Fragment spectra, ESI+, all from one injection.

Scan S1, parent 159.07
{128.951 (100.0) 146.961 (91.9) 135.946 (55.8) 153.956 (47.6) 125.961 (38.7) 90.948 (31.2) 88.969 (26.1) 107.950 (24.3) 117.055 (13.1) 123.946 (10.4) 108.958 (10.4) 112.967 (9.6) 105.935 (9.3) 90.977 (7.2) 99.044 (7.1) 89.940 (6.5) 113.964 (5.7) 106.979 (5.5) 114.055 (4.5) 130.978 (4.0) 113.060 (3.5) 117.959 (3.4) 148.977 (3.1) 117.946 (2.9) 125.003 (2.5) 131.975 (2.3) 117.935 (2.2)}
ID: Reads as inorganic or metal-containing ion. Confidence 0.80. Observed at 0.5 min.

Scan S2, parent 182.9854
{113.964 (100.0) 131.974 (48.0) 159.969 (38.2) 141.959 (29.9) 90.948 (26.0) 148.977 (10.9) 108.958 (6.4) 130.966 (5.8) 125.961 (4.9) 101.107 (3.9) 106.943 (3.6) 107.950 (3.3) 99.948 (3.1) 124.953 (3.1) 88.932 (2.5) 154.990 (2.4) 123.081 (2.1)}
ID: Reads as inorganic or metal-containing ion. Confidence 0.80. Observed at 0.5 min.

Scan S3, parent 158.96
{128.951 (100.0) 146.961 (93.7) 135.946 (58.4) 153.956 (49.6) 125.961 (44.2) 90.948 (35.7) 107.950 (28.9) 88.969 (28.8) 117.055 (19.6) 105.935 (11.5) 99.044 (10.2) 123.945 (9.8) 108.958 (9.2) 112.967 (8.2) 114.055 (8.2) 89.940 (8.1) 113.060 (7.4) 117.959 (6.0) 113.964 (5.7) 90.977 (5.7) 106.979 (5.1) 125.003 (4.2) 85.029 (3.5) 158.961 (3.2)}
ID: Reads as inorganic or metal-containing ion. Confidence 0.80. Observed at 0.5 min.

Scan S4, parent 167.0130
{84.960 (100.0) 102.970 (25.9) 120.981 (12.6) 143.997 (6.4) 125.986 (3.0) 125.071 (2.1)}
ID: Reads as inorganic or metal-containing ion. Confidence 0.80. Observed at 0.5 min.

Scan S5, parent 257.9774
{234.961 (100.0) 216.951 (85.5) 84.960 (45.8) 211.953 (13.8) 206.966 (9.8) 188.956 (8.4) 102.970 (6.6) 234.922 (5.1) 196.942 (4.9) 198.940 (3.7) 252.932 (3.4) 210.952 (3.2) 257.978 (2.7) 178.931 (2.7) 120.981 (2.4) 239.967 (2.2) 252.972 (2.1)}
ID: Reads as inorganic or metal-containing ion. Confidence 0.80. Observed at 0.5 min.

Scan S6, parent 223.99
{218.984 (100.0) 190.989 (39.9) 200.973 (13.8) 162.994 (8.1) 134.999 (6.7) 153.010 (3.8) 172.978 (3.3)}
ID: Reads as metal adduct ion. Confidence 0.58. Observed at 0.6 min.

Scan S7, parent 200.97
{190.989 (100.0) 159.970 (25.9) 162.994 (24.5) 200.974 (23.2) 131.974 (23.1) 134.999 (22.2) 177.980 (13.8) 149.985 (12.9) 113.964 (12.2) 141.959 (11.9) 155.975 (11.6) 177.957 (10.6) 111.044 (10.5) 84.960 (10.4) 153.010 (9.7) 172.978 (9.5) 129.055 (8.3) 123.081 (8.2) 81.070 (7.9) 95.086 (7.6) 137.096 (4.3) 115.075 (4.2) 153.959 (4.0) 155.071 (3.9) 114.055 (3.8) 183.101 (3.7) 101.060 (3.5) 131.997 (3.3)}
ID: Probably not a sample metabolite as such: iron adduct ion, FeC3H8NO4Na+. This scan alone may not settle the call. Confidence 0.92. Observed at 0.6 min.

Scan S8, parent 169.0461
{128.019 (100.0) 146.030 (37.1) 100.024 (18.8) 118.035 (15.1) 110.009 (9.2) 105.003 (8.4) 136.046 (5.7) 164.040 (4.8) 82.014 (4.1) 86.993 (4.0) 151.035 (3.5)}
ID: Probably not a sample metabolite as such: magnesium adduct ion, MgC5H9N2O3+. Confidence 0.93. Observed at 0.6 min.

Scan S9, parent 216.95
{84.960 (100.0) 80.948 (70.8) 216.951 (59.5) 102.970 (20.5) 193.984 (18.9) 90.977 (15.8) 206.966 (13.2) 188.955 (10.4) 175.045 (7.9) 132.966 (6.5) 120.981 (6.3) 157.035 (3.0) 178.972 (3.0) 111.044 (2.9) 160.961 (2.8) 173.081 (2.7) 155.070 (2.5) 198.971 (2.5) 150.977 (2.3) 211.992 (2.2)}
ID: Reads as inorganic or metal-containing ion. Confidence 0.80. Observed at 0.6 min.

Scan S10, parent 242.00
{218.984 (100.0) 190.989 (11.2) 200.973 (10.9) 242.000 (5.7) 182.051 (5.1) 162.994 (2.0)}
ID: Reads as inorganic or metal-containing ion. Confidence 0.80. Observed at 0.6 min.

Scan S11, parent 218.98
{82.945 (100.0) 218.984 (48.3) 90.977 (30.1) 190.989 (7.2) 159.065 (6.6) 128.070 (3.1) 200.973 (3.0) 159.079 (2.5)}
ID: Reads as inorganic or metal-containing ion. Confidence 0.80. Observed at 0.6 min.

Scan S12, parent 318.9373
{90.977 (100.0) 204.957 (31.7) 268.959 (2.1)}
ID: Reads as inorganic or metal-containing ion. Confidence 0.80. Observed at 0.6 min.

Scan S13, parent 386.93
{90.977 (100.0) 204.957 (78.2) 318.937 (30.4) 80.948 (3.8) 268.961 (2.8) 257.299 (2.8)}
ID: Reads as inorganic or metal-containing ion. Confidence 0.80. Observed at 0.6 min.

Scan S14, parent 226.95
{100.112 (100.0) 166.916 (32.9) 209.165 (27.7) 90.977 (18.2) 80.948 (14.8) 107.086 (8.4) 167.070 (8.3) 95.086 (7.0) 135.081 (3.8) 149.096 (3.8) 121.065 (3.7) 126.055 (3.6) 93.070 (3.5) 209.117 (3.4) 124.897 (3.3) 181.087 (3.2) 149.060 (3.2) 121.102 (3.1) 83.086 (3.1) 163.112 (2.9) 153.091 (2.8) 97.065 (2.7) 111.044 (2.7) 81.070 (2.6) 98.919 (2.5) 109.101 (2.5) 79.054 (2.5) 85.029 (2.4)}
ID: Reads as inorganic or metal-containing ion. This scan alone may not settle the call. Confidence 0.78. Observed at 0.6 min.

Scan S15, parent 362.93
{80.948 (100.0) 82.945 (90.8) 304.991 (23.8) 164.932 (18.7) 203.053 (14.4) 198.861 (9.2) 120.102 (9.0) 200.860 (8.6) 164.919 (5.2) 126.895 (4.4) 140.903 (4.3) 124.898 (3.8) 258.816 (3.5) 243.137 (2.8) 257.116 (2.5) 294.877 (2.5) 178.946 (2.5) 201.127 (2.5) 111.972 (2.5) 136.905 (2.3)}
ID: Reads as inorganic or metal-containing ion. Confidence 0.80. Observed at 0.6 min.

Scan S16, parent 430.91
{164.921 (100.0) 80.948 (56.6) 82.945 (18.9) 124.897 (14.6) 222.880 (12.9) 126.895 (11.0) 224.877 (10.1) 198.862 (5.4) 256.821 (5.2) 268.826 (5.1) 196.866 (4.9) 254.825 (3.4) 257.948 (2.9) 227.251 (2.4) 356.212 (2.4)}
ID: Reads as inorganic or metal-containing ion. This scan alone may not settle the call. Confidence 0.77. Observed at 0.6 min.

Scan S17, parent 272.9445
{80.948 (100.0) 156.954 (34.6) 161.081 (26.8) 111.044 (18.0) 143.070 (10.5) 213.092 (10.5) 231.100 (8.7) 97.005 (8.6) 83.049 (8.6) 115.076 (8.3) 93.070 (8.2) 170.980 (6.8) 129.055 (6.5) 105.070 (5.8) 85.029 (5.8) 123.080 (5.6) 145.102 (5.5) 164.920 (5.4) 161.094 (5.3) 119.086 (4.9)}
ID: Reads as inorganic or metal-containing ion. This scan alone may not settle the call. Confidence 0.78. Observed at 0.6 min.

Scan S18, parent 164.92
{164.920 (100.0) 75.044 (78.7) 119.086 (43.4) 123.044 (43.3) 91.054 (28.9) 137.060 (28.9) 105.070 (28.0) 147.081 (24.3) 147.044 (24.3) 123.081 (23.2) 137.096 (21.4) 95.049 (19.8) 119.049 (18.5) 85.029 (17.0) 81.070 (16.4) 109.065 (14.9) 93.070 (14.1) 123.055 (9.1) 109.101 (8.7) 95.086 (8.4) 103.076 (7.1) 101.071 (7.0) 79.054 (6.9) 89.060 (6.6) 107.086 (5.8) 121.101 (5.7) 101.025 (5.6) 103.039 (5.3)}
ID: No confident match or formula. Observed at 0.6 min.

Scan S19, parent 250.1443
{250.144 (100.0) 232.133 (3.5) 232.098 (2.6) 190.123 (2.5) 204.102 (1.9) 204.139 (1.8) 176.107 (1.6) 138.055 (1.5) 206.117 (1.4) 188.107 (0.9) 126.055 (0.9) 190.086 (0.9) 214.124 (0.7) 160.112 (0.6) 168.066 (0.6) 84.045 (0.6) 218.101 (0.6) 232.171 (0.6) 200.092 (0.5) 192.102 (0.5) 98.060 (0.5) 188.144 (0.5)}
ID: Fragments with one fitting formula: 168.066 C8H10NO3+, 160.112 C11H14N+, 138.055 C7H8NO2+, 126.055 C6H8NO2+, 98.060 C5H8NO+, 84.045 C4H6NO+. Observed at 0.6 min.

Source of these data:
Source given for the study: environmental samples
Instrument: Q Exactive
Preparation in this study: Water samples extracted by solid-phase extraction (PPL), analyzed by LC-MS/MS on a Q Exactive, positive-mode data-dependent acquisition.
Setting: coral reef, Moorea
Material: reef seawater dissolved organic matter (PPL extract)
Extract: solid-phase extraction (PPL)
Project: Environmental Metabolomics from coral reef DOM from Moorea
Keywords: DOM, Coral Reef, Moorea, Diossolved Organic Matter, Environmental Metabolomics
